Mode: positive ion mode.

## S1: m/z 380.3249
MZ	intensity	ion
348.299	100	C21H38N3O+ (loss of CH4O)
349.301	24
380.326	16	C22H42N3O2+ precursor
126.068	8
277.263	7	C18H33N2+
320.302	6
362.312	5
350.307	5
95.085	4	C7H11+
114.065	3
Interpretation: Best ion formula, uncertain: C22H42N3O2+. Estimated probability 0.62. tR 6.0 min.

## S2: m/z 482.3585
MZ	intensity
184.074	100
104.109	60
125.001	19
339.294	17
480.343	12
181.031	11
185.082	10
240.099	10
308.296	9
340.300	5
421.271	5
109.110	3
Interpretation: The ion is C24H53NO6P+. This scan alone may not settle the call. tR 6.1 min.

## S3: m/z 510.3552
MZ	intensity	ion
210.055	100
154.027	64	C3H9NO4P+
278.285	35	C19H36N+
184.074	35	C5H15NO4P+
228.062	33	C6H15NO6P+
296.294	26	C19H38NO+
450.294	22	C22H45NO6P+ (loss of C3H8O)
155.013	13
104.111	12
125.004	10
279.284	7
298.307	6
297.301	5
376.252	5
165.096	5
229.072	5
432.281	4
209.987	4
508.359	4
136.007	4
451.294	4
252.265	4
Interpretation: C25H53NO7P+; most likely C25H52NO7P as [M+H]+. No structure assigned. Estimated probability 0.84. tR 6.2 min.

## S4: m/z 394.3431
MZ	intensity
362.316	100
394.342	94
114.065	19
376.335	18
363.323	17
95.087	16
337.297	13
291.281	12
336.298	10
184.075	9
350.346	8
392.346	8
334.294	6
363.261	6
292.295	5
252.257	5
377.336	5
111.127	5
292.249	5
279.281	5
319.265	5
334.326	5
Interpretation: Mass differences fit H2O to 376.335, CH4O to 362.316. Candidate ion formulas, none certain: C23H44N3O2+ 0.81. Top candidate: [M+H]+ of C23H43N3O2. Under C23H44N3O2+: peaks explained: 376.335 C23H42N3O+, 362.316 C22H40N3O+, 336.298 C20H38N3O+, 319.265 C21H35O2+, 291.281 C19H35N2+, 279.281 C18H35N2+, 114.065 C4H8N3O+. tR 6.3 min.

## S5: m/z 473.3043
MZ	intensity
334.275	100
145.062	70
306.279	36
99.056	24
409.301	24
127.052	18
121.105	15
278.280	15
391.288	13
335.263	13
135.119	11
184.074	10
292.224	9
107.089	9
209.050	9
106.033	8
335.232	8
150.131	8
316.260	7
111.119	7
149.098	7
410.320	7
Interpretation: Small ions: 99.056 C4H7N2O+. tR 6.3 min.

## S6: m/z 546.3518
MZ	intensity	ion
146.982	100	C2H5NaO4P+
341.307	89
184.072	45
487.279	44	C23H45NaO7P+ (loss of C3H9N)
546.354	22	C26H54NNaO7P+ precursor
342.292	16
140.069	14
485.247	14
488.275	14	C22H44NNaO7P+ (loss of C4H10)
487.228	14
164.998	9
207.999	9
146.943	9
365.260	8
147.985	8
267.261	7
460.241	7	C20H40NNaO7P+ (loss of C6H14)
162.049	7
184.040	7
148.009	6
339.230	6	C16H36O5P+
238.039	6
Interpretation: Likely the lipid LPC 18:0 (C26H54NO7P, [M+Na]+). Estimated probability 0.73. tR 6.3 min.

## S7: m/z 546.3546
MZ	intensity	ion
487.278	100	C23H45NaO7P+ (loss of C3H9N)
104.109	37
488.280	28
146.983	27
341.302	21	C21H41O3+
546.356	11	C26H54NNaO7P+ precursor
184.074	7
489.288	6
342.313	5
208.004	4
443.252	4
176.995	3
487.152	3
Interpretation: Tentatively the lipid LPC 18:0 (C26H54NO7P, [M+Na]+). Estimated probability 0.53. tR 6.4 min.

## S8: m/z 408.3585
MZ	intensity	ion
376.330	100	C23H42N3O+ (loss of CH4O)
408.354	21	C24H46N3O2+ precursor
377.336	19
128.085	10
376.265	8
126.065	7	C5H8N3O+
264.268	7	C18H34N+
225.045	6
184.076	5
374.302	5
152.083	4
295.294	3
226.036	3
235.229	3
299.067	3
348.315	3
Interpretation: Best ion formula, uncertain: C24H46N3O2+. This scan alone may not settle the call. Estimated probability 0.72. tR 6.4 min.

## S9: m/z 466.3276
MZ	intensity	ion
294.315	100	C20H40N+
312.323	26
295.320	20
466.331	9	C23H49NO6P+ precursor
313.325	7
392.292	6	C20H43NO4P+ (loss of C3H6O2)
184.075	5
312.260	5
448.305	5
105.075	4
95.087	4
376.899	3
Interpretation: The ion is C23H49NO6P+. This scan alone may not settle the call. Estimated probability 0.95. tR 6.5 min.

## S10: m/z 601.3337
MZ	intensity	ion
341.302	100	C21H41O3+
342.308	25
155.011	14	C3H8O5P+
335.075	6	C9H20O11P+
343.308	4
261.036	4	C6H14O9P+
98.985	4
342.264	4
173.022	3
Interpretation: Likely the lipid LPI 18:0 (C27H53O12P, [M+H]+). Estimated probability 0.77. tR 6.6 min.

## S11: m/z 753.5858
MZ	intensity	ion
184.074	100
570.520	68
694.510	35	C38H74NNaO6P+ (loss of C3H9N)
753.592	18	C41H83N2NaO6P+ precursor
146.985	18	C4H4O4P+
571.525	16
695.514	12
298.270	8
572.532	7
695.438	6
185.079	6
696.524	5	C38H76NNaO6P+ (loss of C3H7N)
530.526	5
309.289	4
116.998	4
298.215	4
445.376	4
570.341	4
571.417	4
694.352	3
135.077	3
413.142	3
Interpretation: Best ion formula, uncertain: C41H83N2NaO6P+. Estimated probability 0.81. tR 7.8 min.

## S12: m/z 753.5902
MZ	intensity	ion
184.075	100
570.524	63
694.517	51	C38H74NNaO6P+ (loss of C3H9N)
146.982	39	C2H5NaO4P+
695.521	30
571.523	21
570.434	12
572.507	11
694.387	10
571.471	9
226.957	9
572.544	8
696.529	6	C38H76NNaO6P+ (loss of C3H7N)
568.509	6
135.008	5
338.926	5
185.046	5
695.391	5
183.158	5
331.213	5
550.886	5
272.957	5
Interpretation: Best ion formula, uncertain: C41H83N2NaO6P+. Likely class: Sphingolipids. Estimated probability 0.81. tR 7.8 min.

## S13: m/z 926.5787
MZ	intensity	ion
623.500	100
624.503	45
339.285	39
220.040	22
188.091	21	C8H14NO4+
625.502	10
290.041	10	C10H13NO7P+
623.357	10	C30H56O11P+
340.290	9
268.062	9	C15H10NO4+
152.072	8	C8H10NO2+
842.533	8	C48H77NO9P+ (loss of CH8O4)
286.060	7
201.154	7
326.066	6	C17H12NO6+
184.073	6	C5H15NO4P+
109.107	5
107.084	5
109.088	5
265.254	5	C18H33O+
105.066	5
297.083	4
Interpretation: Best ion formula, uncertain: C49H85NO13P+. Estimated probability 0.61. tR 8.4 min.

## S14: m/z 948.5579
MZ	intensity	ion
326.059	100
290.038	54
308.053	27
645.483	16
743.465	12
327.065	11
206.013	10
164.008	9	C2H8NNaO4P+
228.080	9	C17H10N+
120.964	7
297.075	7
646.495	6
242.024	6
336.934	6
226.953	6
744.449	5
146.981	5	C2H5NaO4P+
184.070	5
786.500	5
327.032	5
325.977	5
272.036	4
Interpretation: [M+Na]+ of C49H84NO13P; a weak lead is CCC=CCC=CCC=CCC=CCC=CCC=CCCC(=O)OC(COC(=O)CCCCCCCCCCCCCCC)COP(=O)(O)OCCNCC1(O)OCC(O)C(O)C1O or something close to it. Estimated probability 0.50. tR 8.4 min.
Possible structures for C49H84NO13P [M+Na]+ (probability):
- CCC=CCC=CCC=CCC=CCC=CCC=CCCC(=O)OC(COC(=O)CCCCCCCCCCCCCCC)COP(=O)(O)OCCNCC1(O)OCC(O)C(O)C1O 0.46
- CCCCCC=CCC=CCC=CCC=CCCCC(=O)OC(COC(=O)CCCCCCCC=CCC=CCCCCC)COP(=O)(O)OCCNCC1(O)OCC(O)C(O)C1O 0.07
- not listed 0.47

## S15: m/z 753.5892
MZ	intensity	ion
184.073	100
570.519	24
694.520	18
696.526	9	C38H76NNaO6P+ (loss of C3H7N)
185.075	9
571.537	8
146.984	8	C4H4O4P+
184.039	7
695.518	7
200.957	5
572.513	5
570.417	5
753.598	5
226.943	4
571.494	4
540.953	4
638.440	4
164.973	3
618.233	3
97.072	3
125.017	3
459.848	3
Interpretation: Best ion formula, uncertain: C41H83N2NaO6P+. Likely class: Sphingolipids. Estimated probability 0.81. tR 8.4 min.

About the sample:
Source given for the study: animalia
Acquired on: maXis
Preparation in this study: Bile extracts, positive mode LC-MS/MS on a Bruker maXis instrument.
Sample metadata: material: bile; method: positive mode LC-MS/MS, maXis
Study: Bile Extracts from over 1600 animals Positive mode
